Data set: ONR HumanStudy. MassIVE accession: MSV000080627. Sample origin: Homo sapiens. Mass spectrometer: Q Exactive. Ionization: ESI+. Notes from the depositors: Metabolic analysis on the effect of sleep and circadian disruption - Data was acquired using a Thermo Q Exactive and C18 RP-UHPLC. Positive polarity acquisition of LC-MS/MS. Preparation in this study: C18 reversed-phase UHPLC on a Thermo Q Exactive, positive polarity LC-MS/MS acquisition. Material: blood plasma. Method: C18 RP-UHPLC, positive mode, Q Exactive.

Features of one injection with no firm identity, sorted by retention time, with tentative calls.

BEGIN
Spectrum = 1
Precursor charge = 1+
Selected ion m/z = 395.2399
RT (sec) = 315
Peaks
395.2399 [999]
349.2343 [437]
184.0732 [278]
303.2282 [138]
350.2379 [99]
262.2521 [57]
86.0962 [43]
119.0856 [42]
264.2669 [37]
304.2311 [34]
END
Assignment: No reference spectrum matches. No formula scored well. Neutral losses: CH2O2 to 349.2343. Fragments with one fitting formula: 119.0856 C9H11+, 86.0962 C5H12N+.

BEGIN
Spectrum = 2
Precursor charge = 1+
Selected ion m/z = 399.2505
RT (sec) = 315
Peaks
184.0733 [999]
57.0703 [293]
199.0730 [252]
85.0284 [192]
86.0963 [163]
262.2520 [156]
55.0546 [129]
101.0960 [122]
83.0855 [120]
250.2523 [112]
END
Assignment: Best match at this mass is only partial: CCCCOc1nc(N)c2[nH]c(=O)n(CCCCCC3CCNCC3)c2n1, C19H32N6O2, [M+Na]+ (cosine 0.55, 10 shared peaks). No formula scored well. Fragments with one fitting formula: 86.0963 C5H12N+, 85.0284 C4H5O2+, 83.0855 C6H11+, 57.0703 C4H9+, 55.0546 C4H7+.

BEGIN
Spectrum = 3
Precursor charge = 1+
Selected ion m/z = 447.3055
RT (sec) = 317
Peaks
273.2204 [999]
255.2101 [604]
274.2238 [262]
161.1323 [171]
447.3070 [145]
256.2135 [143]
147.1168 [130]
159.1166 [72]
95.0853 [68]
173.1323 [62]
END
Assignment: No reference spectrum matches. Formula candidates: C22H43N2O7+, score 0.63. If right, neutral C22H42N2O7, [M+H]+. If C22H43N2O7+: fragments: 273.2204 C19H29O+, 255.2101 C19H27+, 173.1323 C13H17+, 161.1323 C12H17+, 159.1166 C12H15+, 147.1168 C11H15+, 95.0853 C7H11+.

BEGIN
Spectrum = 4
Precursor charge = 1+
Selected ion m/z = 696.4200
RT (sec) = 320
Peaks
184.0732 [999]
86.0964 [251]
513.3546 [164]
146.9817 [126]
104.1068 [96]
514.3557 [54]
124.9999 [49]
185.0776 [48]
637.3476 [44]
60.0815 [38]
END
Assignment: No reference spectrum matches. No formula scored well. Fragments with one fitting formula: 104.1068 C5H14NO+, 86.0964 C5H12N+.

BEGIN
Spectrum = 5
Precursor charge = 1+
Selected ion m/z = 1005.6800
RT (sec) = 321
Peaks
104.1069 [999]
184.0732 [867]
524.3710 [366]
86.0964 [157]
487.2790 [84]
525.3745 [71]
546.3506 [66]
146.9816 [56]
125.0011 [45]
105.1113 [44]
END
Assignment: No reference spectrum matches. No formula scored well. Fragments with one fitting formula: 104.1069 C5H14NO+, 86.0964 C5H12N+.

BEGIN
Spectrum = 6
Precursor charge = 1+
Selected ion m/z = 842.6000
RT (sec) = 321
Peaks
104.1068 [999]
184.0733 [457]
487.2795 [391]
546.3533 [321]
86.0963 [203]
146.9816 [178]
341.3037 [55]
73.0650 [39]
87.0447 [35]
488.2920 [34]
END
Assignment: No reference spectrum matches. No formula scored well. Fragments with one fitting formula: 104.1068 C5H14NO+, 86.0963 C5H12N+.

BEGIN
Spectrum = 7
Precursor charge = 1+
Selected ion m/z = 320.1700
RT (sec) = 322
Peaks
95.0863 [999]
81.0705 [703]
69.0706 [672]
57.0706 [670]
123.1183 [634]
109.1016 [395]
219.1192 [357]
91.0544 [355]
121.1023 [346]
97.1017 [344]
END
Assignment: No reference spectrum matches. Formula candidates: C14H26NO7+, score 0.53. If C14H26NO7+: fragments: 109.1016 C8H13+, 97.1017 C7H13+, 95.0863 C7H11+, 91.0544 C7H7+, 81.0705 C6H9+, 69.0706 C5H9+, 57.0706 C4H9+.

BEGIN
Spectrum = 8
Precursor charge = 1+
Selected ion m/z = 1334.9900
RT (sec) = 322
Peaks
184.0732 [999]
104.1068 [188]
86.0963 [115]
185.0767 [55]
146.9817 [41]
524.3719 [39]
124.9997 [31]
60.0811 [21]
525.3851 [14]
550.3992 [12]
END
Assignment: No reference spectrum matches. No formula scored well. Fragments with one fitting formula: 104.1068 C5H14NO+, 86.0963 C5H12N+.
